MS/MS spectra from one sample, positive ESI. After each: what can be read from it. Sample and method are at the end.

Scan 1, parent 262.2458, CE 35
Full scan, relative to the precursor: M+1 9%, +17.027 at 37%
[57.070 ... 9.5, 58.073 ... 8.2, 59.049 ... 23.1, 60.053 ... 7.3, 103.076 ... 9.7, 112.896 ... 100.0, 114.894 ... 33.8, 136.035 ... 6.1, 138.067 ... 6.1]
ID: The ion is C15H33O3+. What was isolated is the M+1 isotope of that ion. Retention 5.3 min.

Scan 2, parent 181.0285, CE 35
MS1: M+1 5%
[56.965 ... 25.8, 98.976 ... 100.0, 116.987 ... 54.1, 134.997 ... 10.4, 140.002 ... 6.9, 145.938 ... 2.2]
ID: Likely inorganic or metal-containing ion. Retention 5.3 min.

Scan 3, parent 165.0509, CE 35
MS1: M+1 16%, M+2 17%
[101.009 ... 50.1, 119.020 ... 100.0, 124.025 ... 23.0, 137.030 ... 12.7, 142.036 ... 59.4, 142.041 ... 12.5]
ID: Probably not a sample metabolite as such: magnesium adduct ion, MgC6H9N2O2+. Retention 5.3 min.

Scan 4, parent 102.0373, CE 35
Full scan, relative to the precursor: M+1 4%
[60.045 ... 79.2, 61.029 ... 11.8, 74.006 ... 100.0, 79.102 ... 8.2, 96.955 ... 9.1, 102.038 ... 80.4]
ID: Losses from the precursor: C2H4 to 74.006. Retention 5.3 min.

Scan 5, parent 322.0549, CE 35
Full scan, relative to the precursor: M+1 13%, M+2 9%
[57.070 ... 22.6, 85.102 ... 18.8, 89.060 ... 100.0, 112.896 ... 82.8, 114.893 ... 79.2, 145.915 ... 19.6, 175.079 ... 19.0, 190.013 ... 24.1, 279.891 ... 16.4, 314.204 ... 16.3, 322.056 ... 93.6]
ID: The ion is C10H13KN5O5+. Another ion of the same compound would help confirm this. Retention 5.3 min.

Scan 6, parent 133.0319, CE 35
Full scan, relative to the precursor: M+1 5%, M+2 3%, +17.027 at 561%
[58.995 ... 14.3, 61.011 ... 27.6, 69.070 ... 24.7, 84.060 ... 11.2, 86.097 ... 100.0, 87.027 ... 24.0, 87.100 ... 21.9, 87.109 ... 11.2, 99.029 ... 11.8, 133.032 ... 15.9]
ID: Losses from the precursor: CH2O2 to 87.027. Retention 5.3 min.

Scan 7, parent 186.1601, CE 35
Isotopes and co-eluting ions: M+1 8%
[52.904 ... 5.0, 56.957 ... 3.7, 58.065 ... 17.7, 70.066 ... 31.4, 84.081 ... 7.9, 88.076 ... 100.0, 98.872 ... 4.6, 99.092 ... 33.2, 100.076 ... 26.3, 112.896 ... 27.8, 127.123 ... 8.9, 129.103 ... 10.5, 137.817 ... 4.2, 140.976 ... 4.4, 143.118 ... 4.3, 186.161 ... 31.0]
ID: Likely formula C9H19N3O ([M+H]+, ion C9H20N3O+). Retention 5.3 min.
Peak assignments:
186.161 = C9H20N3O+ precursor
143.118 = C7H15N2O+ loss of C2H5N
129.103 = C6H13N2O+ loss of C3H7N
127.123 = C7H15N2+ loss of C2H5NO
100.076 = C5H10NO+ loss of C4H10N2
99.092 = C5H11N2+ loss of C4H9NO
88.076 = C4H10NO+ loss of C5H10N2
84.081 = C5H10N+
70.066 = C4H8N+
58.065 = C3H8N+

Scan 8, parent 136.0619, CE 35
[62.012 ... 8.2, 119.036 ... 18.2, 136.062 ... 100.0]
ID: The ion is C5H6N5+. A better scan would help confirm this. Retention 5.3 min.
Peak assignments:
136.062 = C5H6N5+ precursor
119.036 = C5H3N4+ loss of NH3

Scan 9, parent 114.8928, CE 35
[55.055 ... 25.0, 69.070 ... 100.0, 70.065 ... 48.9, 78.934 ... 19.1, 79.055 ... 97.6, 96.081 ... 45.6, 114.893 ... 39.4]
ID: Unassigned. The spectrum may be mixed. Retention 5.2 min.

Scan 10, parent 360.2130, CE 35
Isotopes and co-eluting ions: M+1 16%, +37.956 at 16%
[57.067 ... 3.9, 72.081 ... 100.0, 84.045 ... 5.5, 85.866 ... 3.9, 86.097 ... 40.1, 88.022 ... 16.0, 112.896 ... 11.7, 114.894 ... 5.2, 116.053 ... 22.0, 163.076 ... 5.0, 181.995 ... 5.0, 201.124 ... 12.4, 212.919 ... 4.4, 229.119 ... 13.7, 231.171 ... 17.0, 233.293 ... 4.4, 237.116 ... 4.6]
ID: Likely formula C16H29N3O6 ([M+H]+, ion C16H30N3O6+). Retention 5.3 min.
Peak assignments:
231.171 = C11H23N2O3+
229.119 = C10H17N2O4+
201.124 = C9H17N2O3+
163.076 = C10H11O2+
86.097 = C5H12N+
84.045 = C4H6NO+
72.081 = C4H10N+

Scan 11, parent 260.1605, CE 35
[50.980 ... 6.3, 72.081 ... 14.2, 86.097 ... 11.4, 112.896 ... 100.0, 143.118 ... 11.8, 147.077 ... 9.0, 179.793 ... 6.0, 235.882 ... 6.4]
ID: The ion is C11H22N3O4+. A better scan would help confirm this. Much of the strong signal is not assigned to this ion. The spectrum may be mixed. Retention 5.3 min.

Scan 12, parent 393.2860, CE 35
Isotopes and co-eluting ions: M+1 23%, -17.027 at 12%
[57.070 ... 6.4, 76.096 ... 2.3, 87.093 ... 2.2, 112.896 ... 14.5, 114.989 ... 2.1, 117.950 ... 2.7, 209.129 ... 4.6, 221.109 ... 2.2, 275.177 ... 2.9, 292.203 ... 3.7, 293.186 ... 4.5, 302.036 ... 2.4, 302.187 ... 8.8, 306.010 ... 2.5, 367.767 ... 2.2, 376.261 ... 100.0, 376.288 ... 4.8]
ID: [M+NH4]+ of C21H33N3O3; best candidate, uncertain: CC(C)(C)C(=O)Nc1cc(NC(=O)C(C)(C)C)cc(NC(=O)C(C)(C)C)c1. Class: Benzene and substituted derivatives. A better scan would help confirm this. Retention 5.3 min.
Structure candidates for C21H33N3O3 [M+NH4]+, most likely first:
CC(C)(C)C(=O)Nc1cc(NC(=O)C(C)(C)C)cc(NC(=O)C(C)(C)C)c1 0.61
N-[3,5-bis(2-methylbutanoylamino)phenyl]-2-methylbutanamide, CCC(C)C(=O)Nc1cc(NC(=O)C(C)CC)cc(NC(=O)C(C)CC)c1 0.04
other 0.35
Peak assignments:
376.261 = C21H34N3O3+ loss of NH3
293.186 = C16H25N2O3+
209.129 = C11H17N2O2+
57.070 = C4H9+

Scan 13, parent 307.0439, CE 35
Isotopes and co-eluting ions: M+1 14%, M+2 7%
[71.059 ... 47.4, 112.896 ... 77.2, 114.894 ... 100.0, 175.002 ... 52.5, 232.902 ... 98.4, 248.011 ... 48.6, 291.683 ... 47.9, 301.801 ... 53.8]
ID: The ion is C10H12KN4O5+. Another ion of the same compound would help confirm this. Much of the strong signal is not assigned to this ion. Retention 5.2 min.

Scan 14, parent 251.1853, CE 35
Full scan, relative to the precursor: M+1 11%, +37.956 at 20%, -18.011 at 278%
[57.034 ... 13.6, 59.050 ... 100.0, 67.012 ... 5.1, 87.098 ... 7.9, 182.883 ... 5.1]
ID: [M+H]+ of C12H26O5; best candidate, uncertain: Tetrapropylene glycol, CC(O)COC(C)COC(C)COC(C)CO. Class: Organooxygen compounds. Retention 5.3 min.
Structure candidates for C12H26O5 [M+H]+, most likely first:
Tetrapropylene glycol, CC(O)COC(C)COC(C)COC(C)CO 0.63
CC(O)COC(C)COCC(C)OCC(C)O 0.08
CCC(O)OC(C)COCC(C)OC(O)CC 0.04
other 0.25
Peak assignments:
59.050 = C3H7O+
57.034 = C3H5O+

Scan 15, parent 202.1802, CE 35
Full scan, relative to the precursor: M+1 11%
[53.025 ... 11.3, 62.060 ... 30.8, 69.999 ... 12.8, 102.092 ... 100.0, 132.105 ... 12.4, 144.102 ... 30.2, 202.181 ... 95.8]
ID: Likely 4-Hydroxy-1-(2-hydroxyethyl)-2,2,6,6-tetramethylpiperidine, CC1(C)CC(O)CC(C)(C)N1CCO (C11H23NO2, [M+H]+). Retention 5.3 min.
Structure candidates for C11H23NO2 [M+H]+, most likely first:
4-Hydroxy-1-(2-hydroxyethyl)-2,2,6,6-tetramethylpiperidine, CC1(C)CC(O)CC(C)(C)N1CCO 0.79
other 0.21
Peak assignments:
202.181 = C11H24NO2+ precursor
144.102 = C7H14NO2+ loss of C4H10
102.092 = C5H12NO+
62.060 = C2H8NO+

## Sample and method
Organism: Vibrio cholerae
Acquired on: Thermo Fusion Orbitrap
This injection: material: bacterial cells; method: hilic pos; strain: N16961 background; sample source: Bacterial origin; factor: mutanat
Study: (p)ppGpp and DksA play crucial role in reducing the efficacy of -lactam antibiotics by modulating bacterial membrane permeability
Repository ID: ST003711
